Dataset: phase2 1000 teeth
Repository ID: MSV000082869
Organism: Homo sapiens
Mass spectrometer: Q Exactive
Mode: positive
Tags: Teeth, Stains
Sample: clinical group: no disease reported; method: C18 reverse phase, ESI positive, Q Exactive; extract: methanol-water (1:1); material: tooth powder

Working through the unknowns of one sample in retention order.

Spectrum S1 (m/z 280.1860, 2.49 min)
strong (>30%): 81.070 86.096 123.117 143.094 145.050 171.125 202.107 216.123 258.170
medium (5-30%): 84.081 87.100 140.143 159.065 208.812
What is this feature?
Fragments with one fitting formula: 140.143 C9H18N+, 123.117 C9H15+, 86.096 C5H12N+, 84.081 C5H10N+, 81.070 C6H9+.

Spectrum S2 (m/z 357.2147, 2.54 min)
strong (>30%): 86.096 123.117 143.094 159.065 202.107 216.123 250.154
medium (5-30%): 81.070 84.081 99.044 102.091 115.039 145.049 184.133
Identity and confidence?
Fragments with one fitting formula: 123.117 C9H15+, 115.039 C5H7O3+, 86.096 C5H12N+, 84.081 C5H10N+, 81.070 C6H9+.

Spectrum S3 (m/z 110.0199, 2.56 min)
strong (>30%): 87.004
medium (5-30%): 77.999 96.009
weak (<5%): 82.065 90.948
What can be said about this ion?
Likely magnesium adduct ion: MgC2H4N3O+. This scan alone may not settle the call.

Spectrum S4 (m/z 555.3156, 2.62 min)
strong (>30%): 86.097 [C5H12N+]
medium (5-30%): 120.081 [C8H10N+] 155.082 [C7H11N2O2+] 171.113 [C8H15N2O2+] 183.077 [C8H11N2O3+] 189.124 [C8H17N2O3+] 268.166 [C13H22N3O3+] 296.161 [C14H22N3O4+] 339.202 353.181 [C16H25N4O5+] 367.198 [C17H27N4O5+] 424.219 [C19H30N5O6+]
weak (<5%): 143.118 [C7H15N2O+] 302.207 [C14H28N3O4+]
Best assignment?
C25H43N6O8+; most likely C25H42N6O8 as [M+H]+. No structure assigned.

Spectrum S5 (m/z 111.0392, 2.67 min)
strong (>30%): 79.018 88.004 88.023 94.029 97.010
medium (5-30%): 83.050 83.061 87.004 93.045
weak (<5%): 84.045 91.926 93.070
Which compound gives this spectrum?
No confident match or formula.

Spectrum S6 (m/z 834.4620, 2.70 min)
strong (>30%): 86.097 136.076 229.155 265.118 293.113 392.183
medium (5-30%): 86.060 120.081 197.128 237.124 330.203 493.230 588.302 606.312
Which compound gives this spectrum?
Fragments with one fitting formula: 136.076 C8H10NO+, 120.081 C8H10N+, 86.097 C5H12N+, 86.060 C4H8NO+.

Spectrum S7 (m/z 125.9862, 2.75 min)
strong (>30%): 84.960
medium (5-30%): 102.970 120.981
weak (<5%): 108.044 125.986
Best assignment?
Likely calcium adduct ion: CaC3H4NO2+.

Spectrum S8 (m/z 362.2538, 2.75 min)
strong (>30%): 81.070 [C6H9+] 137.096 [C9H13O+] 173.117 [C9H17O3+] 273.185 [C18H25O2+] 291.195 [C18H27O3+] 309.206 [C18H29O4+]
medium (5-30%): 97.065 [C6H9O+] 107.086 [C8H11+] 109.065 [C7H9O+] 109.101 [C8H13+] 121.101 [C9H13+] 125.096 [C8H13O+] 155.107 [C9H15O2+] 189.112 [C9H17O4+]
What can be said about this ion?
Tentatively delta14-9-PhytoF, CCC(O)C=CC(O)C1CC(O)C(CCCCCCCC(=O)O)O1 or a related isomer (C18H32O6, [M+NH4]+).
Ranked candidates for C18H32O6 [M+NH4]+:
- delta14-10-PhytoF, CCC(O)C=CC1OC(C(O)CCCCCCCC(=O)O)CC1O 0.13
- delta14-9-PhytoF, CCC(O)C=CC(O)C1CC(O)C(CCCCCCCC(=O)O)O1 0.09
- delta10-13-PhytoF, CCC1OC(C(O)C=CC(O)CCCCCCCC(=O)O)CC1O 0.04
- FA 18:2+4O, CCC(O)C1CC(O)C(C=CC(O)CCCCCCCC(=O)O)O1 0.04
- none of these 0.70

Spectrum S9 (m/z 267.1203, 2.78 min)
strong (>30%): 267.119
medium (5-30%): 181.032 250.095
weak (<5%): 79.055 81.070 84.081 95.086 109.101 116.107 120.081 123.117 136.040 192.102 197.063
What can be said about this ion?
Precursor loses NH3 to 250.095. Fragments with one fitting formula: 123.117 C9H15+, 120.081 C8H10N+, 109.101 C8H13+, 95.086 C7H11+, 84.081 C5H10N+, 81.070 C6H9+, 79.055 C6H7+.

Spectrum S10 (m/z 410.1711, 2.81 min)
strong (>30%): 120.081 [C8H10N+] 203.082 [C11H11N2O2+] 245.092 [C13H13N2O3+]
medium (5-30%): 91.054 [C7H7+] 130.065 [C9H8N+] 157.076 [C10H9N2+] 166.086 [C9H12NO2+] 175.087 [C10H11N2O+]
weak (<5%): 86.096 103.054 115.086 116.071 147.092 158.060
What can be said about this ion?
C22H24N3O5+; most likely C22H23N3O5 as [M+H]+. No structure assigned. Class: Carboxylic acids and derivatives.
Ranked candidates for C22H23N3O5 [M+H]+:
- O=C(CC1NC(=O)C(Cc2ccccc2)NC1=O)NC(Cc1ccccc1)C(=O)O (in silico) 0.17
- none of these 0.83

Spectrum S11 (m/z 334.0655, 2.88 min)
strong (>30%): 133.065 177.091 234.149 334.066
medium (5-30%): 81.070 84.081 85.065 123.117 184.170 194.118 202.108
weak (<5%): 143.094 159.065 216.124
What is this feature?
Fragments with one fitting formula: 123.117 C9H15+, 85.065 C5H9O+, 84.081 C5H10N+, 81.070 C6H9+.

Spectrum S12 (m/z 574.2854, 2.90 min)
strong (>30%): 123.117 [C9H15+] 159.065 [C7H11O4+] 216.123 [C10H18NO4+] 360.165 [C16H26NO8+] 574.285 [precursor]
medium (5-30%): 81.070 [C6H9+] 84.081 [C5H10N+] 99.044 [C5H7O2+] 102.091 [C5H12NO+] 115.039 [C5H7O3+]
weak (<5%): 86.096 [C5H12N+] 145.049 320.134 386.181 [C18H28NO8+]
Annotation?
Tentative composition C27H44NO12+.

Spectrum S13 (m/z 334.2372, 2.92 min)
strong (>30%): 130.065 [C9H8N+] 177.091 [C11H13O2+] 234.149 [C14H20NO2+] 334.238 [precursor]
medium (5-30%): 120.081 [C8H10N+] 123.117 [C9H15+] 133.065 [C9H9O+] 184.169 [C11H22NO+] 194.117 [C11H16NO2+]
weak (<5%): 81.070 84.081 85.065 [C5H9O+] 129.012 132.081
What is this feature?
C20H32NO3+; most likely C20H31NO3 as [M+H]+. No structure assigned. Class: Benzene and substituted derivatives.

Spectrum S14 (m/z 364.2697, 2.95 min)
strong (>30%): 79.054 [C6H7+] 81.070 [C6H9+] 83.049 [C5H7O+] 93.070 [C7H9+] 95.086 [C7H11+] 133.101 [C10H13+] 139.112 [C9H15O+] 153.127 [C10H17O+] 177.128 [C12H17O+] 193.122 [C12H17O2+] 275.200 [C18H27O2+] 293.211 [C18H29O3+]
medium (5-30%): 99.081 [C6H11O+] 135.117 [C10H15+]
Best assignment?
A weak lead: FA 18:1;O4, C18H34O6, [M+NH4]+.

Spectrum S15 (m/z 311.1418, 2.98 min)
strong (>30%): 86.097 [C5H12N+] 108.044 [C6H6NO+] 109.045 156.011 [C6H6NO2S+] 156.077
medium (5-30%): 81.070 [C6H9+] 95.086 [C7H11+] 112.112 [C7H14N+] 198.058 [C9H12NO2S+] 218.023 245.103 262.102 275.200 293.211
What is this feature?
Tentative composition C15H23N2O3S+.
